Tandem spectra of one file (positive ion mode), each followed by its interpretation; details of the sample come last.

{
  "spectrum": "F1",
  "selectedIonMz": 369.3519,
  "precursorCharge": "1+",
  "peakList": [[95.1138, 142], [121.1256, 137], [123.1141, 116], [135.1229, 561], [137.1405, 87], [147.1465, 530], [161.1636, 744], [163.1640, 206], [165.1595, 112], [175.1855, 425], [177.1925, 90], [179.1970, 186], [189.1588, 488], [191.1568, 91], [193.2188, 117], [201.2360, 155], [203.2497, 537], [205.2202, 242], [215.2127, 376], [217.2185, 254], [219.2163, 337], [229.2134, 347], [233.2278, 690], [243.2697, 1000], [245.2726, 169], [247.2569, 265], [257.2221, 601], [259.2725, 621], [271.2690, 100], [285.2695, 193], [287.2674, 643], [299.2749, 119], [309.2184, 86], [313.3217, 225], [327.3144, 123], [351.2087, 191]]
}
Best ion formula, uncertain: C27H45+. A better scan would help confirm this. Much of the strong signal is not assigned to this ion. Retention 25.4 min.

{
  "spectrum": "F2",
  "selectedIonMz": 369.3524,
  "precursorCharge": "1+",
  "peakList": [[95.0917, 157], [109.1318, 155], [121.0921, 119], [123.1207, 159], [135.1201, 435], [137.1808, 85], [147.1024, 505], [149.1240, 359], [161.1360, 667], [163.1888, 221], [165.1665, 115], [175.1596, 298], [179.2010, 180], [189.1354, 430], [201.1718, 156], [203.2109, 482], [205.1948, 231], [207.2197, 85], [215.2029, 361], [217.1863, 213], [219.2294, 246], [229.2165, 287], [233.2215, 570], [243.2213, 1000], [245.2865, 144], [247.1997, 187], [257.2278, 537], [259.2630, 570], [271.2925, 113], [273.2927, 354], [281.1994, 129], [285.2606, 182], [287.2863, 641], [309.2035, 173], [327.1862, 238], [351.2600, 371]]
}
Best ion formula, uncertain: C27H45+. A better scan would help confirm this. Much of the strong signal is not assigned to this ion. Retention 25.6 min.

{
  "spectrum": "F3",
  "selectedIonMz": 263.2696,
  "peakList": [[104.9922, 33], [132.1386, 1000, "C7H18NO+"]]
}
Best ion formula, uncertain: C14H35N2O2+. Retention 25.7 min.

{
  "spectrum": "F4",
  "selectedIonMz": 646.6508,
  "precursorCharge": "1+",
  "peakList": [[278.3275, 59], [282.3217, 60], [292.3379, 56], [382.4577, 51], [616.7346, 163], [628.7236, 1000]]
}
Likely inorganic or metal-containing ion. Retention 25.7 min.

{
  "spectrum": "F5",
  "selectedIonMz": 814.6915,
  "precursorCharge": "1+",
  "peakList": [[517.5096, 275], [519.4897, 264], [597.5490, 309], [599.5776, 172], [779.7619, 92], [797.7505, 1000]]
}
Composition C51H92NO6+; not identified further. A better scan would help confirm this. Retention 25.7 min.

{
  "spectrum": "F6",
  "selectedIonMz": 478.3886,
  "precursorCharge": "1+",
  "peakList": [[95.0850, 614, "C7H11+"], [97.0646, 973, "C6H9O+"], [99.0441, 824, "C5H7O2+"], [101.0597, 501, "C5H9O2+"], [102.8674, 307], [109.1006, 642, "C8H13+"], [111.0799, 460, "C7H11O+"], [113.0598, 407, "C6H9O2+"], [123.0805, 634, "C8H11O+"], [126.9542, 315], [137.0611, 330], [162.1436, 274], [211.0983, 398], [337.2735, 1000, "C21H37O3+"], [348.3264, 364, "C23H42NO+"], [365.4251, 327], [378.7493, 302], [427.8300, 359], [459.4341, 714], [473.5586, 342]]
}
Best ion formula, uncertain: C29H52NO4+. Retention 25.7 min.

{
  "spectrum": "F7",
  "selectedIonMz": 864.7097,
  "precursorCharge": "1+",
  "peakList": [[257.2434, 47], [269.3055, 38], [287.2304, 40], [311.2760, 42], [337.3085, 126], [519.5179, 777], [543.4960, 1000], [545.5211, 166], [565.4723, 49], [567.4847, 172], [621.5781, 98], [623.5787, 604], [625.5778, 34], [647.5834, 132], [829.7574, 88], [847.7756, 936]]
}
Best ion formula, uncertain: C55H94NO6+. Retention 25.8 min.

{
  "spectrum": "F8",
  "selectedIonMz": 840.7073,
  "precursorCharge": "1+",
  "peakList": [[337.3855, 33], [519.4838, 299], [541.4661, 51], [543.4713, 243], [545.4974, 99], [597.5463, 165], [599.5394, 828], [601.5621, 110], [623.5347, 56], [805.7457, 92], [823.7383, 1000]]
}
Best ion formula, uncertain: C53H94NO6+. Retention 26.0 min.

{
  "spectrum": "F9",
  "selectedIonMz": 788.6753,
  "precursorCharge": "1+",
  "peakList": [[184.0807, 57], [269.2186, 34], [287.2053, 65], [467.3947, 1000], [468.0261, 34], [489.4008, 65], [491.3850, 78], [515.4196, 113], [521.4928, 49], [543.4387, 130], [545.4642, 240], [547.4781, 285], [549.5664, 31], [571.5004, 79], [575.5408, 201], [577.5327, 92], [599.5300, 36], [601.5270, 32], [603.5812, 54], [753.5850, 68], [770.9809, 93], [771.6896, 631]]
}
Best ion formula, uncertain: C49H90NO6+. Retention 26.0 min.

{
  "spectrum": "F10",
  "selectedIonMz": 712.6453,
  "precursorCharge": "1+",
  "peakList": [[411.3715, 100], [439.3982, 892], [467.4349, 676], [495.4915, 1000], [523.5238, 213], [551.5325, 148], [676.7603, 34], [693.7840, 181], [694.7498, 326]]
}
Composition C43H86NO6+; not identified further. A better scan would help confirm this. Retention 26.0 min.

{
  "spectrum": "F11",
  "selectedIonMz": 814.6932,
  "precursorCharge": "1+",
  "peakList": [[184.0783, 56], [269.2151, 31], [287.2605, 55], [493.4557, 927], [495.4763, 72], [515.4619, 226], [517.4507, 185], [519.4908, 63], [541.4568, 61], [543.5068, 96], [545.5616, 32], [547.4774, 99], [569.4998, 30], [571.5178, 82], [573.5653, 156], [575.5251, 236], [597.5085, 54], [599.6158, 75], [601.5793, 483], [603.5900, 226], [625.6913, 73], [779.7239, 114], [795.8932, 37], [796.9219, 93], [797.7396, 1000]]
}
Best ion formula, uncertain: C51H92NO6+. Much of the strong signal is not assigned to this ion. Retention 26.0 min.

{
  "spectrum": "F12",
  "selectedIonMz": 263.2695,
  "peakList": [[104.9925, 33], [132.1386, 1000, "C7H18NO+"]]
}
Best ion formula, uncertain: C14H35N2O2+. Retention 26.1 min.

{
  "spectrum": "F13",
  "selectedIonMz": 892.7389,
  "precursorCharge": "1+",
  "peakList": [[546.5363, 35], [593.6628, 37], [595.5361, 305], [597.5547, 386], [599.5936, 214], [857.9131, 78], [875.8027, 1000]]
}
Best ion formula, uncertain: C57H98NO6+. Retention 26.1 min.

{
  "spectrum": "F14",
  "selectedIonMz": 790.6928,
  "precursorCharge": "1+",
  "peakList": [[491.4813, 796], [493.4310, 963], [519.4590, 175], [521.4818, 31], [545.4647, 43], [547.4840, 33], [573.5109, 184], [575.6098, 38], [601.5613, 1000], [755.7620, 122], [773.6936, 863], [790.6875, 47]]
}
Best ion formula, uncertain: C49H92NO6+. Retention 26.1 min.

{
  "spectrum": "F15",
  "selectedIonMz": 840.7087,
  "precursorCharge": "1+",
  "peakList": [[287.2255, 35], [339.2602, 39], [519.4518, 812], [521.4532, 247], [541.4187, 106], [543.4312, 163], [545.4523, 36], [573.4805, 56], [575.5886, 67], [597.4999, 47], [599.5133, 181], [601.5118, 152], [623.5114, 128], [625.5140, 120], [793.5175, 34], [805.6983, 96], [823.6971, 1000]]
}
Best ion formula, uncertain: C53H94NO6+. Retention 26.2 min.

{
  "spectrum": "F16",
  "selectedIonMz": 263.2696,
  "peakList": [[132.1386, 1000, "C7H18NO+"]]
}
Best ion formula, uncertain: C14H35N2O2+. Retention 26.2 min.

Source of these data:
Organism: Homo sapiens
Mass spectrometer: LTQ Velos ETD
Study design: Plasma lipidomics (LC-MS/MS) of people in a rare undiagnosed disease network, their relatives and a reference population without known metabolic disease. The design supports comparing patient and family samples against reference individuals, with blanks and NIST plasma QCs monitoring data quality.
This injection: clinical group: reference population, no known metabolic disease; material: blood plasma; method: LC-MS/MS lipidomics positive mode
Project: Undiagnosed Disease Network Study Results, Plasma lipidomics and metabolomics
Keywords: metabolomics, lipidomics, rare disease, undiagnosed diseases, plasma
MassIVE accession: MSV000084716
